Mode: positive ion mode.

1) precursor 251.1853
top (over 70%): 89.0603 [C4H9O2+] | mid (10 to 30%): 251.1831 [C12H27O5+ precursor] 233.1531 233.1174 205.1223 191.1063 145.1224 [C8H17O2+] 145.1013 133.0861 109.0652 [C7H9O+] | low (up to 10%): 177.0912 163.1116 [C11H15O+ (loss of CH12O4)] 149.0962 [C10H13O+] 135.0806
ID: Tentatively Tetraethyleneglycol monobutyl ether, CCCCOCCOCCOCCOCCO or a related isomer (C12H26O5, [M+H]+). Confidence 0.57. It comes off at 5.6 min.
Candidates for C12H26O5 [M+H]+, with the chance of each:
Tetraethyleneglycol monobutyl ether, CCCCOCCOCCOCCOCCO, p=0.41
other, p=0.59

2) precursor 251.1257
top (over 70%): 251.1257 [C12H20NaO4+ precursor] | mid (10 to 30%): 233.1171 191.1062 [C12H15O2+ (loss of H5NaO2)] 89.0602 [C4H9O2+] | low (up to 10%): 233.1536 205.1223 173.0961 [C12H13O+ (loss of H7NaO3)] 163.1117 [C11H15O+ (loss of CH5NaO3)] 149.0962 [C10H13O+] 145.1013 [C11H13+] 123.0807 119.0858 [C9H11+] 109.0651 [C7H9O+] 99.0444 [C5H7O2+]
ID: Ion formula probably C12H20NaO4+. A better scan would help confirm this. Confidence 0.69. It comes off at 5.6 min.

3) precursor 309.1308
top (over 70%): 309.1311 [C14H22NaO6+ precursor] | mid (10 to 30%): 291.1578 | low (up to 10%): 291.1219 [C14H20NaO5+ (loss of H2O)] 273.1488 249.1103 [C12H18NaO4+ (loss of C2H4O2)] 135.0803 123.0807 117.0914 [C6H13O2+] 113.0602 [C6H9O2+] 109.0651 [C7H9O+] 99.0809 [C6H11O+] 99.0445 [C5H7O2+] 95.0496 [C6H7O+] 81.0706 [C6H9+]
ID: Ion C14H22NaO6+, likely [M+Na]+ of C14H22O6; structure open. A better scan would help confirm this. Confidence 0.72. It comes off at 5.7 min.

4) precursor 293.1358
top (over 70%): 293.1362 [C14H22NaO5+ precursor] | low (up to 10%): 275.1640 275.1270 [C14H20NaO4+ (loss of H2O)] 233.1171 [C14H17O3+ (loss of H5NaO2)] 213.1115 123.0806 115.0757 [C6H11O2+] 109.0652 [C7H9O+] 107.0860 [C8H11+] 101.0601 [C5H9O2+] 99.0445 [C5H7O2+] 97.0652 [C6H9O+] 95.0859 [C7H11+] 95.0496 [C6H7O+]
ID: Ion C14H22NaO5+, likely [M+Na]+ of C14H22O5; structure open. A better scan would help confirm this. Confidence 0.80. It comes off at 5.7 min.

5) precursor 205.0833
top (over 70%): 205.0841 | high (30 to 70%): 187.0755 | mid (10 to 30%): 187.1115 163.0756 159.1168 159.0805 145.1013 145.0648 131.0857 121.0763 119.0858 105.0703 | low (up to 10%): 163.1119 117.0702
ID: Ion formula probably C10H14NaO3+. It comes off at 5.7 min.

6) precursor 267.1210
top (over 70%): 267.1216 [C12H20NaO5+ precursor] | high (30 to 70%): 249.1127 | mid (10 to 30%): 249.1489 231.1379 221.1175 207.1013 [C12H15O3+ (loss of H5NaO2)] 203.1431 203.1067 189.1274 189.0911 [C12H13O2+ (loss of H7NaO3)] 161.0961 [C11H13O+] 123.0807 | low (up to 10%): 119.0859 [C9H11+] 95.0497 [C6H7O+]
ID: Ion formula probably C12H20NaO5+. Another ion of the same compound would help confirm this. Confidence 0.88. It comes off at 5.8 min.

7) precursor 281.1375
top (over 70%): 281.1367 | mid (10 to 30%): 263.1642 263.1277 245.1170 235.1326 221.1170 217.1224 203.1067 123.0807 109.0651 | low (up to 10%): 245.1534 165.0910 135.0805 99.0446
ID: Mass differences fit H2O to 263.1277, CH2O2 to 235.1326, C2H4O2 to 221.1170, CH2O2 + H2O to 217.1224. Small ions: 109.0651 C7H9O+, 99.0446 C5H7O2+. It comes off at 5.8 min.

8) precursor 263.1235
top (over 70%): 101.0601 [C5H9O2+] | high (30 to 70%): 263.1254 [C10H19N2O6+ precursor] 183.1016 | mid (10 to 30%): 245.1534 217.1585 182.0938 165.0910 147.0804 123.0806 109.0651 [C7H9O+] 99.0445 [C5H7O2+] | low (up to 10%): 125.0599 [C7H9O2+] 119.0858 [C9H11+] 83.0497 [C5H7O+]
ID: Ion formula probably C10H19N2O6+. The call may need more than this one scan. Confidence 0.73. It comes off at 6.0 min.

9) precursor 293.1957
top (over 70%): 101.0601 [C5H9O2+] | low (up to 10%): 275.1631 275.1270 251.1170 213.1121 209.1075 195.1016 177.0909 109.0653 107.0858 99.0445 95.0861 95.0498 93.0705
ID: Ion C14H29O6+, likely [M+H]+ of C14H28O6; structure open. Confidence 0.87. It comes off at 6.0 min.

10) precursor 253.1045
top (over 70%): 253.1051 [C11H18NaO5+ precursor] | high (30 to 70%): 235.1331 | mid (10 to 30%): 217.1225 207.1379 193.1225 189.1274 175.1118 147.1169 133.1013 123.0806 119.0858 [C9H11+] 105.0702 [C8H9+] 99.0445 [C5H7O2+] 95.0497 [C6H7O+]
ID: Ion C11H18NaO5+, likely [M+Na]+ of C11H18O5; structure open. Confidence 0.79. It comes off at 6.0 min.

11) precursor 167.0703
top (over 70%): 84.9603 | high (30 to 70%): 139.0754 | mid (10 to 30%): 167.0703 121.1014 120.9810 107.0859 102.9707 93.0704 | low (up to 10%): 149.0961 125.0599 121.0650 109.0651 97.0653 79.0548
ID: Composition C9H11O3+; not identified further. Some main peaks are unassigned, so the spectrum may be mixed. It comes off at 6.0 min.

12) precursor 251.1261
top (over 70%): 251.1260 [C12H20NaO4+ precursor] | mid (10 to 30%): 233.1538 233.1173 191.1066 [C12H15O2+ (loss of H5NaO2)] 95.0860 [C7H11+] | low (up to 10%): 205.1223 163.1117 [C11H15O+ (loss of CH5NaO3)] 149.0962 [C10H13O+] 145.1012 [C11H13+] 123.0806 109.1015 [C8H13+] 109.0651 [C7H9O+] 107.0858 [C8H11+] 81.0705 [C6H9+]
ID: Ion C12H20NaO4+, likely [M+Na]+ of C12H20O4; structure open. A better scan would help confirm this. Confidence 0.82. It comes off at 6.0 min.

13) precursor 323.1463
top (over 70%): 323.1465 [C15H24NaO6+ precursor] | mid (10 to 30%): 99.0445 [C5H7O2+] | low (up to 10%): 305.1740 305.1376 [C15H22NaO5+ (loss of H2O)] 263.1263 [C13H20NaO4+ (loss of C2H4O2)] 225.1117 207.1013 [C12H15O3+] 179.1066 [C11H15O2+] 165.0910 [C10H13O2+] 161.0963 [C11H13O+] 123.0807 109.0651 [C7H9O+] 97.0652 [C6H9O+] 95.0496 [C6H7O+]
ID: Ion C15H24NaO6+, likely [M+Na]+ of C15H24O6; structure open. Confidence 0.71. It comes off at 6.0 min.

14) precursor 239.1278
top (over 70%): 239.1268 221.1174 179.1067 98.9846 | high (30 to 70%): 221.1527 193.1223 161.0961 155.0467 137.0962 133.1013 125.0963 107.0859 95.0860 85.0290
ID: Mass differences fit H2O to 221.1174, CH2O2 to 193.1223, C2H4O2 to 179.1067, C5H8O4 to 107.0859. Small ions: 161.0961 C11H13O+, 125.0963 C8H13O+, 107.0859 C8H11+, 95.0860 C7H11+, 85.0290 C4H5O2+. It comes off at 6.1 min.

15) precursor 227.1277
top (over 70%): 209.1173 [C12H17O3+ (loss of H2O)] 167.1068 [C10H15O2+ (loss of C2H4O2)] 153.0910 [C9H13O2+ (loss of C3H6O2)] 149.0962 [C10H13O+ (loss of C2H6O3)] 121.1014 107.0859 [C8H11+] 93.0704 [C7H9+] | high (30 to 70%): 195.1017 [C11H15O3+ (loss of CH4O)] 181.1223 [C11H17O2+ (loss of CH2O2)] 163.1117 [C11H15O+ (loss of CH2O2 + H2O)] 133.1013 95.0860 [C7H11+] 83.0498 [C5H7O+] 81.0705 [C6H9+]
ID: Ion C12H19O4+, likely [M+H]+ of C12H18O4; structure open. Confidence 0.85. It comes off at 6.1 min.

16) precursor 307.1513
top (over 70%): 307.1511 [C15H24NaO5+ precursor] | high (30 to 70%): 101.0601 [C5H9O2+] | low (up to 10%): 289.1422 [C15H22NaO4+ (loss of H2O)] 209.1172 [C12H17O3+ (loss of C3H7NaO2)] 191.1066 [C12H15O2+] 149.0960 [C10H13O+] 123.0804 115.0757 [C6H11O2+] 109.0651 [C7H9O+] 107.0859 [C8H11+] 99.0446 [C5H7O2+] 97.0652 [C6H9O+] 95.0497 [C6H7O+] 81.0705 [C6H9+]
ID: Ion C15H24NaO5+, likely [M+Na]+ of C15H24O5; structure open. Confidence 0.80. It comes off at 6.2 min.

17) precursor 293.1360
top (over 70%): 293.1362 [C14H22NaO5+ precursor] | high (30 to 70%): 101.0602 [C5H9O2+] | mid (10 to 30%): 275.1634 | low (up to 10%): 275.1276 233.1166 213.1119 [C11H17O4+ (loss of C3H5NaO)] 151.0752 [C9H11O2+] 135.0806 123.0808 111.0808 [C7H11O+] 109.0653 [C7H9O+] 107.0860 [C8H11+] 99.0446 [C5H7O2+] 97.0653 [C6H9O+]
ID: Ion C14H22NaO5+, likely [M+Na]+ of C14H22O5; structure open. A better scan would help confirm this. Confidence 0.72. It comes off at 6.4 min.

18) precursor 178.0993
top (over 70%): 178.0993 [C8H17ClNO+ precursor] | high (30 to 70%): 125.0963 97.1016 [C7H13+ (loss of CH4ClNO)] 83.0861 [C6H11+ (loss of C2H6ClNO)] | mid (10 to 30%): 107.0859 100.1125 [C6H14N+ (loss of C2H3ClO)] 91.0547 86.0606 [C4H8NO+ (loss of C4H9Cl)] | low (up to 10%): 142.1228 [C8H16NO+ (loss of HCl)] 119.0857 100.0761 [C5H10NO+ (loss of C3H7Cl)] 88.0762 81.0705 [C6H9+ (loss of C2H8ClNO)] 79.0549 [C6H7+ (loss of C2H10ClNO)]
ID: Tentatively 8-chlorooctanamide, NC(=O)CCCCCCCCl (C8H16ClNO, [M+H]+). Confidence 0.64. It comes off at 6.5 min.
Candidates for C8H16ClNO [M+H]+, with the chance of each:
8-chlorooctanamide, NC(=O)CCCCCCCCl, p=0.64
other, p=0.36

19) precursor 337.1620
top (over 70%): 337.1625 [C16H26NaO6+ precursor] | low (up to 10%): 319.1906 319.1528 [C16H24NaO5+ (loss of H2O)] 277.1422 [C14H22NaO4+ (loss of C2H4O2)] 221.1163 [C11H18NaO3+] 123.0807 113.0601 [C6H9O2+] 109.0652 [C7H9O+] 107.0860 [C8H11+] 99.0445 [C5H7O2+] 97.0653 [C6H9O+] 95.0860 [C7H11+] 95.0496 [C6H7O+] 81.0705 [C6H9+]
ID: Ion formula probably C16H26NaO6+. Confidence 0.61. It comes off at 6.5 min.

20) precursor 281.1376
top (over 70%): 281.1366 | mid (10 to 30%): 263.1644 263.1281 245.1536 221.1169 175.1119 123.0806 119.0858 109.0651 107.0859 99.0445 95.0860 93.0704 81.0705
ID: Mass differences fit H2O to 263.1281, C2H4O2 to 221.1169, C6H10O5 to 119.0858. Small ions: 119.0858 C9H11+, 109.0651 C7H9O+, 107.0859 C8H11+, 99.0445 C5H7O2+, 95.0860 C7H11+, 93.0704 C7H9+, 81.0705 C6H9+. It comes off at 6.5 min.

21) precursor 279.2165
top (over 70%): 87.0810 [C5H11O+] | high (30 to 70%): 145.1223 [C8H17O2+] | mid (10 to 30%): 261.1489 261.0762 219.0565 95.0496 [C6H7O+] | low (up to 10%): 243.1375 151.0752 149.0596 149.0232 123.0807 121.0650 [C8H9O+] 109.0651 [C7H9O+] 95.0860 [C7H11+]
ID: Ion C14H31O5+, likely [M+H]+ of C14H30O5; structure open. Confidence 0.89. It comes off at 6.6 min.
Candidates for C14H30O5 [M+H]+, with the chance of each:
CCOCC(C)OCC(C)OCC(C)OCC(C)O, p=0.37
2-[2-[2-(2-ethoxypropoxy)propoxy]propoxy]propan-1-ol, CCOC(C)COC(C)COC(C)COC(C)CO, p=0.11
other, p=0.52

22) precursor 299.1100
top (over 70%): 299.1100 [C12H20NaO7+ precursor] | mid (10 to 30%): 263.1640 | low (up to 10%): 245.1534 211.0577 [C8H12NaO5+ (loss of C4H8O2)] 133.1012 123.0806 119.0857 [C9H11+] 113.0601 [C6H9O2+] 109.1016 [C8H13+] 109.0651 [C7H9O+] 107.0858 [C8H11+] 99.0445 [C5H7O2+] 95.0860 [C7H11+] 81.0704 [C6H9+]
ID: Ion formula probably C12H20NaO7+. Confidence 0.87. It comes off at 6.6 min.

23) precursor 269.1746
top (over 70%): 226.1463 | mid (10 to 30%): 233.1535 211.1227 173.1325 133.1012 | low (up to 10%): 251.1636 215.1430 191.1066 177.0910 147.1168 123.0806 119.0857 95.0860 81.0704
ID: Ion C15H25O4+, likely [M+H]+ of C15H24O4; structure open. Some main peaks are unassigned, so the spectrum may be mixed. It comes off at 6.6 min.

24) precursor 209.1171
top (over 70%): 209.1173 [C12H17O3+ precursor] 191.1430 151.1118 [C10H15O+ (loss of C2H2O2)] 149.0962 [C10H13O+ (loss of C2H4O2)] 109.1015 [C8H13+] 107.0859 [C8H11+] 93.0704 [C7H9+] | high (30 to 70%): 191.1068 [C12H15O2+ (loss of H2O)] 163.1118 [C11H15O+ (loss of CH2O2)] 149.1326 135.0806 121.1014 95.0860 [C7H11+] 81.0705 [C6H9+]
ID: Composition C12H17O3+; not identified further. Confidence 0.99. It comes off at 6.7 min.

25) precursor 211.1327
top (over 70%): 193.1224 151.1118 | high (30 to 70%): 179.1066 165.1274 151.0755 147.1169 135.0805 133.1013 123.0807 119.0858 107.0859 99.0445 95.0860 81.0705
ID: Mass differences fit H2O to 193.1224, CH2O2 to 165.1274, C2H4O2 to 151.1118, CH2O2 + H2O to 147.1169. Small ions: 165.1274 C11H17O+, 151.1118 C10H15O+, 147.1169 C11H15+, 119.0858 C9H11+, 107.0859 C8H11+, 99.0445 C5H7O2+, 95.0860 C7H11+, 81.0705 C6H9+. It comes off at 6.7 min.

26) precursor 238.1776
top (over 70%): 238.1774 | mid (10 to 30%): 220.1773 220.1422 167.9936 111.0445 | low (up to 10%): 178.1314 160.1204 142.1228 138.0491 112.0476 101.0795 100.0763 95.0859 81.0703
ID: Composition C12H25NNaO2+; not identified further. Another ion of the same compound would help confirm this. It comes off at 6.8 min.

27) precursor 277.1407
top (over 70%): 157.0496 [C7H9O4+] | mid (10 to 30%): 277.1411 [C14H22NaO4+ precursor] 133.0496 [C5H9O4+] 129.0184 [C5H5O4+] | low (up to 10%): 203.0911 185.0447 157.0148 139.0026 115.0392 111.0079 105.0186 [C3H5O4+] 95.0496 87.0081
ID: Ion formula probably C14H22NaO4+. Another ion of the same compound would help confirm this. Confidence 0.71. It comes off at 6.8 min.

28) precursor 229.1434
top (over 70%): 229.1431 [C12H21O4+ precursor] 147.1168 [C11H15+ (loss of CH6O4)] | high (30 to 70%): 165.1274 [C11H17O+ (loss of CH2O2 + H2O)] 129.0548 [C6H9O3+] 101.0601 [C5H9O2+] 81.0705 [C6H9+] | mid (10 to 30%): 211.1325 [C12H19O3+ (loss of H2O)] 175.1117 [C12H15O+ (loss of 3 H2O)] 157.1012 [C12H13+ (loss of H8O4)] 123.1170 [C9H15+] 119.0858 [C9H11+] 105.0702 [C8H9+] 95.0860 [C7H11+] 91.0547 [C7H7+]
ID: Likely the lipid FA 12:2;O2 (C12H20O4, [M+H]+). Confidence 0.72. It comes off at 6.8 min.

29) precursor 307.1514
top (over 70%): 307.1520 [C15H24NaO5+ precursor] | low (up to 10%): 289.1800 289.1429 227.1278 [C12H19O4+ (loss of C3H5NaO)] 209.1176 [C12H17O3+ (loss of C3H7NaO2)] 191.1067 [C12H15O2+] 125.0963 [C8H13O+] 123.0806 113.0599 [C6H9O2+] 111.0807 [C7H11O+] 109.0651 [C7H9O+] 99.0446 [C5H7O2+] 97.0652 [C6H9O+] 95.0496 [C6H7O+]
ID: Ion C15H24NaO5+, likely [M+Na]+ of C15H24O5; structure open. Confidence 0.80. It comes off at 6.9 min.

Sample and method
Source given for the study: Lingulodinium
Acquired on: Q Exactive
Study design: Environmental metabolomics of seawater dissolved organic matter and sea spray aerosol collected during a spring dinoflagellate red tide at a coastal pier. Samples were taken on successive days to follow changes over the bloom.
Material: sea spray aerosol (PPL extracted)
Setting: coastal pier, red tide bloom
Method: positive mode
Data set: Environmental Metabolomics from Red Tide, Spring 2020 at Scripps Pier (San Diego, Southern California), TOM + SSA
